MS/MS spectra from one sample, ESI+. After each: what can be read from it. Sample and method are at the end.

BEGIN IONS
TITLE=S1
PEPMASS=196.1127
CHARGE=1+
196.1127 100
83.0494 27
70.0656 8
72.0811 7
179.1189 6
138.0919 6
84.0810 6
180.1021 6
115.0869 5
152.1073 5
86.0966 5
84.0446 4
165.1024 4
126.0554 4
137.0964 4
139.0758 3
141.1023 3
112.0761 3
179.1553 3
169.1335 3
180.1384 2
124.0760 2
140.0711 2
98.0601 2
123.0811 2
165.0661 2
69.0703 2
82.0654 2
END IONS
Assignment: Low-mass fragments fit 86.0966 C5H12N+, 72.0811 C4H10N+. Retention 2.1 min.

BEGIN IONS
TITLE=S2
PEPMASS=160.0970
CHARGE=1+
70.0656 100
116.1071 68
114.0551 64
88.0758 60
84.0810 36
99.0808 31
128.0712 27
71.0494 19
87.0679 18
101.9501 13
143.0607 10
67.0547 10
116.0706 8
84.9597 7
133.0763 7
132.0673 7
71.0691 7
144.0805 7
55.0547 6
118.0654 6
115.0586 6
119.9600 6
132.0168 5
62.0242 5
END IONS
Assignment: C7H14NO3+; most likely C7H13NO3 as [M+H]+. No structure assigned. Retention 2.4 min.
Peak formulas, by exact mass: 55.0547 = C4H7+; 62.0242 = CH4NO2+ loss of C6H10O; 67.0547 = C5H7+ loss of C2H7NO3; 70.0656 = C4H8N+ loss of C3H6O3; 71.0494 = C4H7O+ loss of C3H7NO2; 84.0810 = C5H10N+ loss of C2H4O3; 88.0758 = C4H10NO+ loss of C3H4O2; 99.0808 = C6H11O+ loss of CH3NO2; 114.0551 = C5H8NO2+ loss of C2H6O; 116.0706 = C5H10NO2+ loss of C2H4O; 116.1071 = C6H14NO+ loss of CO2; 128.0712 = C6H10NO2+ loss of CH4O

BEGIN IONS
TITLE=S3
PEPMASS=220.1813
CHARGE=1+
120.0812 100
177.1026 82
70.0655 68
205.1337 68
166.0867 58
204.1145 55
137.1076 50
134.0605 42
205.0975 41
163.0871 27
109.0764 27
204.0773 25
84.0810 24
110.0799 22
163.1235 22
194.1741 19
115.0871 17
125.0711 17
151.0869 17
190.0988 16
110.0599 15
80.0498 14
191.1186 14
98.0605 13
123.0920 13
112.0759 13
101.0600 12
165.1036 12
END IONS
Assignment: Ion formula probably C13H22N3+. Much of the strong signal is not assigned to this ion. Retention 1.0 min.

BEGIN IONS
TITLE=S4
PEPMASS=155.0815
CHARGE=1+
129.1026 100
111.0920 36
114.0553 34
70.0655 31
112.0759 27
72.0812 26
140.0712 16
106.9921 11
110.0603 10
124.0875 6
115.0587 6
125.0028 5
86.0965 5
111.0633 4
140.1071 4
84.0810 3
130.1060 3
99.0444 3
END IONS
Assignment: Ion formula C7H11N2O2+; adduct and structure open. Retention 0.6 min.
Peak formulas, by exact mass: 70.0655 = C4H8N+ loss of C3H3NO2; 72.0812 = C4H10N+ loss of C3HNO2; 110.0603 = C6H8NO+ loss of CH3NO; 111.0920 = C6H11N2+ loss of CO2; 112.0759 = C6H10NO+ loss of HNCO; 114.0553 = C5H8NO2+ loss of C2H3N

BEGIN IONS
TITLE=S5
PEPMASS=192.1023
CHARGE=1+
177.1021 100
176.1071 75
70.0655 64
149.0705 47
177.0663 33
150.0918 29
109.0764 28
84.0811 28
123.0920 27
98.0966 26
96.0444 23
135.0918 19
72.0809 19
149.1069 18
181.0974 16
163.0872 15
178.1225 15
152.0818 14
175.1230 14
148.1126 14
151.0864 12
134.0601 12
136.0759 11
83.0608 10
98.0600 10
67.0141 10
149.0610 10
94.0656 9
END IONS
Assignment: Ion formula probably C11H14NO2+. Much of the strong signal is not assigned to this ion. Retention 0.7 min.

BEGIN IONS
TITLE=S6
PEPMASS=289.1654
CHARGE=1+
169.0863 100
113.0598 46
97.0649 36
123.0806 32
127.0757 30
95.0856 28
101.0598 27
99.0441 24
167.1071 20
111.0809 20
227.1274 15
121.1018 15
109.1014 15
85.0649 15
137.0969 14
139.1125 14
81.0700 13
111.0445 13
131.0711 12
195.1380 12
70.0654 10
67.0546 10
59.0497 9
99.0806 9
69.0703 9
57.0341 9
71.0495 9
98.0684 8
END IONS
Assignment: Losses from the precursor: C6H12O6 to 109.1014. Low-mass fragments fit 167.1071 C10H15O2+, 139.1125 C9H15O+, 137.0969 C9H13O+, 131.0711 C6H11O3+, 127.0757 C7H11O2+, 123.0806 C8H11O+, 121.1018 C9H13+, 113.0598 C6H9O2+, 111.0809 C7H11O+, 111.0445 C6H7O2+, 109.1014 C8H13+, 101.0598 C5H9O2+, 99.0806 C6H11O+, 99.0441 C5H7O2+, 97.0649 C6H9O+, 95.0856 C7H11+, 85.0649 C5H9O+, 81.0700 C6H9+, 71.0495 C4H7O+, 70.0654 C4H8N+, 69.0703 C5H9+, 67.0546 C5H7+, 59.0497 C3H7O+, 57.0341 C3H5O+. Retention 3.7 min.

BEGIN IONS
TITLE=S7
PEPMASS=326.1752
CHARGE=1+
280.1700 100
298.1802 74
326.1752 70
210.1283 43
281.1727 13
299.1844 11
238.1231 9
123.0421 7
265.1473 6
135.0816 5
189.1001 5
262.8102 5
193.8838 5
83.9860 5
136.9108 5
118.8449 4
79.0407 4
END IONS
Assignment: C20H24NO3+; most likely C20H23NO3 as [M+H]+. No structure assigned. Retention 5.8 min.
Peak formulas, by exact mass: 135.0816 = C9H11O+; 210.1283 = C15H16N+; 238.1231 = C16H16NO+ loss of C4H8O2; 280.1700 = C19H22NO+ loss of CH2O2; 298.1802 = C19H24NO2+ loss of CO; 326.1752 = precursor

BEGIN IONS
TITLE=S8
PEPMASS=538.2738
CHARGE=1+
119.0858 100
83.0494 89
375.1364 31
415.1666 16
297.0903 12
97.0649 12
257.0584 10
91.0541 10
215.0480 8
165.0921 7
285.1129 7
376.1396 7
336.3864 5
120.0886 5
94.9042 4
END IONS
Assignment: Low-mass fragments fit 119.0858 C9H11+, 97.0649 C6H9O+, 91.0541 C7H7+, 83.0494 C5H7O+. Retention 6.2 min.

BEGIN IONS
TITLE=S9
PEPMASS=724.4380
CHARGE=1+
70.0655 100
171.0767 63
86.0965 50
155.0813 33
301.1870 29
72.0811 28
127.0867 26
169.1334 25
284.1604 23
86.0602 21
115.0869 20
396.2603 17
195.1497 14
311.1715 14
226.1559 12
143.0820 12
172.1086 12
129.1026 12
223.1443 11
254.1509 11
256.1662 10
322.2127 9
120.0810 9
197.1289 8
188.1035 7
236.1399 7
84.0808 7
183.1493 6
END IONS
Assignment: Tentative formulas, best first: C37H62N3O11+, score 0.18. Low-mass fragments fit 172.1086 C7H14N3O2+, 171.0767 C7H11N2O3+, 143.0820 C6H11N2O2+, 129.1026 C6H13N2O+, 127.0867 C6H11N2O+, 120.0810 C8H10N+, 115.0869 C5H11N2O+, 86.0965 C5H12N+, 86.0602 C4H8NO+, 84.0808 C5H10N+, 72.0811 C4H10N+, 70.0655 C4H8N+. Retention 2.9 min.

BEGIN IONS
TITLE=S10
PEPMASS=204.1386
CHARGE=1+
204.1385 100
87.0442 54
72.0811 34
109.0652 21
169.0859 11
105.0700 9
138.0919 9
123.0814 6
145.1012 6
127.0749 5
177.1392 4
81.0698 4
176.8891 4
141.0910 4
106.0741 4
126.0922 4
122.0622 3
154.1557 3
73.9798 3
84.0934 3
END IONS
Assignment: Ion formula C13H18NO+; adduct and structure open. Retention 3.9 min.
Peak formulas, by exact mass: 72.0811 = C4H10N+; 81.0698 = C6H9+; 105.0700 = C8H9+ loss of C5H9NO; 109.0652 = C7H9O+ loss of C6H9N; 123.0814 = C8H11O+ loss of C5H7N; 126.0922 = C7H12NO+ loss of C6H6; 138.0919 = C8H12NO+ loss of C5H6; 145.1012 = C11H13+ loss of C2H5NO; 204.1385 = precursor

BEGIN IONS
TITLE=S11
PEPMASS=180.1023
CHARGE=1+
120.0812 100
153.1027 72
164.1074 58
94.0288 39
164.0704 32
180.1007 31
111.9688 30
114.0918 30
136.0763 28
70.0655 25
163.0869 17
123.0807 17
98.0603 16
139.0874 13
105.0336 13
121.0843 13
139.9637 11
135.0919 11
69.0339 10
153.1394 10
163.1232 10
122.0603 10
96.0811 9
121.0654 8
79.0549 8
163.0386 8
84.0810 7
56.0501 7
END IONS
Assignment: C10H14NO2+; most likely C10H13NO2 as [M+H]+. No structure assigned. Retention 1.5 min.
Peak formulas, by exact mass: 56.0501 = C3H6N+; 69.0339 = C4H5O+; 70.0655 = C4H8N+; 79.0549 = C6H7+; 84.0810 = C5H10N+ loss of C5H4O2; 94.0288 = C5H4NO+ loss of C5H10O; 96.0811 = C6H10N+ loss of C4H4O2; 98.0603 = C5H8NO+ loss of C5H6O; 105.0336 = C7H5O+ loss of C3H9NO; 114.0918 = C6H12NO+ loss of C4H2O; 120.0812 = C8H10N+ loss of C2H4O2; 121.0654 = C8H9O+ loss of C2H5NO; 122.0603 = C7H8NO+ loss of C3H6O; 123.0807 = C8H11O+ loss of C2H3NO; 136.0763 = C8H10NO+ loss of C2H4O; 164.0704 = C9H10NO2+ loss of CH4; 180.1007 = precursor

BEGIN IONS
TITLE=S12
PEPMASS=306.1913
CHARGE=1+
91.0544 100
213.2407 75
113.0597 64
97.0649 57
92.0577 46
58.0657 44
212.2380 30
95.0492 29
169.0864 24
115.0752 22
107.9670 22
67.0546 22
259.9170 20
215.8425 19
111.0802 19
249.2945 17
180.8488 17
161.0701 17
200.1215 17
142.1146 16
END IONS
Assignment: Ion formula probably C14H28NO6+. This ion alone may not settle the call. Retention 5.4 min.
Peak formulas, by exact mass: 58.0657 = C3H8N+; 67.0546 = C5H7+; 91.0544 = C7H7+; 95.0492 = C6H7O+; 97.0649 = C6H9O+; 111.0802 = C7H11O+; 113.0597 = C6H9O2+; 115.0752 = C6H11O2+

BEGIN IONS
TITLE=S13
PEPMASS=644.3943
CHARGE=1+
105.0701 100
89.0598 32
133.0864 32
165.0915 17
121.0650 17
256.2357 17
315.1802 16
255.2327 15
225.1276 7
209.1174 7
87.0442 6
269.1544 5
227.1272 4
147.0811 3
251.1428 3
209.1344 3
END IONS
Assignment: Tentative formulas, best first: C32H58N3O8S+, score 0.32. Low-mass fragments fit 165.0915 C10H13O2+, 133.0864 C6H13O3+, 121.0650 C8H9O+, 105.0701 C8H9+, 89.0598 C4H9O2+, 87.0442 C4H7O2+. Retention 6.8 min.

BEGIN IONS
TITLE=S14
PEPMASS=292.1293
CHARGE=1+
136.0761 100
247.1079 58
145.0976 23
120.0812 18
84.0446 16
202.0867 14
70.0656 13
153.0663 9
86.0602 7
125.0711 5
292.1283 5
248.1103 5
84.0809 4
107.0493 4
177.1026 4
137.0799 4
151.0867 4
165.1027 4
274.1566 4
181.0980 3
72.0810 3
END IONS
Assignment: Ion formula probably C14H18N3O4+. Retention 0.8 min.
Peak formulas, by exact mass: 70.0656 = C4H8N+; 84.0446 = C4H6NO+; 84.0809 = C5H10N+; 86.0602 = C4H8NO+; 107.0493 = C7H7O+; 120.0812 = C8H10N+; 125.0711 = C6H9N2O+; 136.0761 = C8H10NO+; 145.0976 = C6H13N2O2+; 153.0663 = C7H9N2O2+; 177.1026 = C10H13N2O+; 202.0867 = C12H12NO2+ loss of C2H6N2O2; 247.1079 = C13H15N2O3+ loss of CH3NO; 292.1283 = precursor

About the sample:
Organism or sample type: Homo sapiens
Acquired on: Q Exactive
Run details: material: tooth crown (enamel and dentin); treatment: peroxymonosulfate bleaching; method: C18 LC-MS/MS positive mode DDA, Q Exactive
Title: phase 3 300 human teeth samples
Repository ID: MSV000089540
